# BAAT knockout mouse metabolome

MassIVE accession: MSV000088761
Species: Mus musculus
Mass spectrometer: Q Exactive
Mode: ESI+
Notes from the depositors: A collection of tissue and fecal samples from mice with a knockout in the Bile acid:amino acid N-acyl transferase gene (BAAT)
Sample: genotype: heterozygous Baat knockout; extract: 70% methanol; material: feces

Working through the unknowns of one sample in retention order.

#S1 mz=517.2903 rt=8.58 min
517.2896[100] <C24H47NaO8P+ (precursor)>; 176.9926[21] <C3H7NaO5P+>; 251.0298[19] <C6H13NaO7P+>; 195.0038[16] <C3H9NaO6P+>; 425.2478[10]; 313.2516[9] <C22H33O+>; 246.7238[8]; 56.9674[7]; 253.2066[7]; 153.0018[7]; 74.0141[6]
Annotation: A weak lead: LPG O-18:2, C24H47O8P, [M+Na]+. Estimated probability 0.62.

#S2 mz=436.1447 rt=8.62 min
112.9999[100]; 169.0258[55]; 178.0504[28] <C9H8NO3+>; 95.0853[21] <C7H11+>; 81.0699[20] <C6H9+>; 150.0548[18] <C8H8NO2+>; 196.0608[15] <C9H10NO4+>; 179.0336[15] <C9H7O4+>; 67.0544[15] <C5H7+>; 400.1234[14] <C17H22NO10+ (loss of 2 H2O)>; 238.0705[13] <C11H12NO5+ (loss of C6H14O7)>; 151.0395[12] <C8H7O3+>; 134.0602[12] <C8H8NO+>; 122.0603[10] <C7H8NO+>; 60.0446[9] <C2H6NO+>; 136.0388[9] <C7H6NO2+>; 69.0700[8] <C5H9+>; 187.0366[8]; 280.0819[8]; 160.0396[8] <C9H6NO2+>; 57.0338[8] <C3H5O+>; 79.0544[8] <C6H7+>; 109.1013[8] <C8H13+>; 376.1219[7]; 55.0544[7] <C4H7+>; 93.0699[7] <C7H9+>; 170.0289[7]; 106.0653[6] <C7H8N+>
Annotation: Likely formula C17H25NO12 ([M+H]+, ion C17H26NO12+). This scan alone may not settle the call. Estimated probability 0.91.
Possible structures for C17H25NO12 [M+H]+ (probability): CC(=O)NC1C(O)CC(O)(C(=O)O)OC1C(OC(C)=O)C(COC(C)=O)OC(C)=O, p=42%; CC(=O)NC1C(OC(C)=O)CC(O)(C(=O)O)OC1C(OC(C)=O)C(O)COC(C)=O, p=20%; CC(=O)NC1C(OC(C)=O)CC(O)(C(=O)O)OC1C(O)C(COC(C)=O)OC(C)=O, p=5%; other, p=33%

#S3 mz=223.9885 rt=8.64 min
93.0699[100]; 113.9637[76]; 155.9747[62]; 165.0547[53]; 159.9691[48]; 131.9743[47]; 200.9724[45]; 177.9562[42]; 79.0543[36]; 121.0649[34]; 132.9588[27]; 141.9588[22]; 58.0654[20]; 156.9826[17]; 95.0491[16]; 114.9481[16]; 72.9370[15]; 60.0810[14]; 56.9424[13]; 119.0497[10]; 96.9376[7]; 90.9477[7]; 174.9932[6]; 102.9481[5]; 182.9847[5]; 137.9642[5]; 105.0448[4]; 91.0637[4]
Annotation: Reads as inorganic or metal-containing ion. Estimated probability 0.80.

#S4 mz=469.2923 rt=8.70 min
155.0105[100] <C3H8O5P+>; 98.9842[100] <H4O4P+>; 188.0707[89]; 146.0600[35]; 159.0916[33]; 205.0978[33]; 229.0474[17] <C6H14O7P+>; 173.0205[17] <C3H10O6P+>; 57.0337[14] <C3H5O+>; 132.0808[14]; 118.0650[14]; 130.0655[12]; 69.0700[11] <C5H9+>; 83.0855[10] <C6H11+>; 97.1012[10] <C7H13+>; 57.0700[9] <C4H9+>; 144.0804[9]; 170.0590[9]; 190.1225[9]; 423.3357[8]; 81.0697[8] <C6H9+>; 111.1170[8] <C8H15+>; 71.0855[7] <C5H11+>; 91.0653[7]; 55.0545[7] <C4H7+>; 67.0543[7] <C5H7+>; 142.0649[5]; 463.0426[5]
Annotation: A weak lead: LPG O-16:1, C22H45O8P, [M+H]+. Estimated probability 0.67.

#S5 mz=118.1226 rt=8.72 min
118.1226[100] <C6H16NO+ (precursor)>; 100.1121[42] <C6H14N+ (loss of H2O)>; 72.0808[25] <C4H10N+ (loss of C2H6O)>; 59.0731[8]; 58.0653[8] <C3H8N+ (loss of C3H8O)>; 74.0966[5] <C4H12N+ (loss of C2H4O)>; 55.0544[2] <C4H7+ (loss of C2H9NO)>; 86.0965[2] <C5H12N+ (loss of CH4O)>; 95.0490[2]; 73.0648[2] <C4H9O+ (loss of C2H7N)>; 105.0450[1]; 90.0916[1]; 61.9876[1]; 50.9034[1]
Annotation: [M+H]+ of C6H15NO, probably N,N-Diethylethanolamine, CCN(CC)CCO. Estimated probability 0.88.
Possible structures for C6H15NO [M+H]+ (probability): N,N-Diethylethanolamine, CCN(CC)CCO, p=88%; other, p=12%

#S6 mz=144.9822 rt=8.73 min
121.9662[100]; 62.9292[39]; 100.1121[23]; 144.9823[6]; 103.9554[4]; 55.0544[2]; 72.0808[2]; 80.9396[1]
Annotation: Reads as inorganic or metal-containing ion. Estimated probability 0.80.

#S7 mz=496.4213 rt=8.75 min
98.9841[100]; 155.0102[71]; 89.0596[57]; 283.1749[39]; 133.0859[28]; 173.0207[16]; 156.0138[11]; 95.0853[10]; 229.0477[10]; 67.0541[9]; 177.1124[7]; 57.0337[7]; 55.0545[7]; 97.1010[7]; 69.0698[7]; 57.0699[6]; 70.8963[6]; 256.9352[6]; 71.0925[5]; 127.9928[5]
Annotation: Ion formula probably C26H58NO7+. This scan alone may not settle the call. Some main peaks are unassigned, so the spectrum may be mixed.

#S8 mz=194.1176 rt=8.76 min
194.1175[100] <C11H16NO2+ (precursor)>; 135.0441[79] <C8H7O2+ (loss of C3H9N)>; 58.0654[21] <C3H8N+ (loss of C8H8O2)>; 149.0599[17] <C9H9O2+ (loss of C2H7N)>; 107.0491[13] <C7H7O+ (loss of C4H9NO)>; 91.0591[7]; 59.0493[4] <C3H7O+ (loss of C8H9NO)>; 104.0706[4] <C4H10NO2+ (loss of C7H6)>; 133.8399[4]; 145.9412[3]; 132.1394[3]; 62.8859[3]
Annotation: [M]+ of C11H16NO2; best candidate, uncertain: (4-carboxyphenyl)methyl-trimethylazanium, C[N+](C)(C)Cc1ccc(C(=O)O)cc1. Estimated probability 0.55.
Possible structures for C11H16NO2 [M]+ (probability): (4-carboxyphenyl)methyl-trimethylazanium, C[N+](C)(C)Cc1ccc(C(=O)O)cc1, p=55%; (3-carboxyphenyl)methyl-trimethylazanium, C[N+](C)(C)Cc1cccc(C(=O)O)c1, p=6%; other, p=39%
